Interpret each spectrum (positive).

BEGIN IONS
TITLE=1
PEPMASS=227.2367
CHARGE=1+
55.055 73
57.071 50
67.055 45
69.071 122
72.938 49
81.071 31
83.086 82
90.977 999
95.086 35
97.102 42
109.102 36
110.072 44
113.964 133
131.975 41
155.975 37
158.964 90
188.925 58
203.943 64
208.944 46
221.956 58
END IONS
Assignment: Composition C15H31O+; not identified further. This scan alone may not settle the call. Much of the strong signal is not assigned to this ion. RT 0.2 min.

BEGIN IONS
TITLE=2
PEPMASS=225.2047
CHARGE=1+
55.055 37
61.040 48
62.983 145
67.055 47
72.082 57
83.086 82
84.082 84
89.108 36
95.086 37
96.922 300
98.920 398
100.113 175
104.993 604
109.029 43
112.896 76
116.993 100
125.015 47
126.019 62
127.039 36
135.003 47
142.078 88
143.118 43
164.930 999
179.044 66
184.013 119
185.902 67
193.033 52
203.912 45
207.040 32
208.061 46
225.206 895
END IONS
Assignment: Composition C10H26N4Na+; not identified further. Another ion of the same compound would help confirm this. Much of the strong signal is not assigned to this ion. RT 0.3 min.

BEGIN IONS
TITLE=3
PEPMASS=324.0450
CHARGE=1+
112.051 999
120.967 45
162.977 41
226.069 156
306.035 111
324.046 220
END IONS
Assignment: Best ion formula, uncertain: C8H16NNaO9P+. RT 0.4 min.

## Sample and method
Organism: Mus musculus
MS platform: Q Exactive Plus
This injection: treatment: influenza A virus infection; latitude and longitude as deposited: 35.19 N, 97.44 W; method: C8 reverse phase, positive polarity, ddMS2, Q Exactive Plus; material: lung tissue; extract: methanol-water then dichloromethane-methanol; health: influenza
Data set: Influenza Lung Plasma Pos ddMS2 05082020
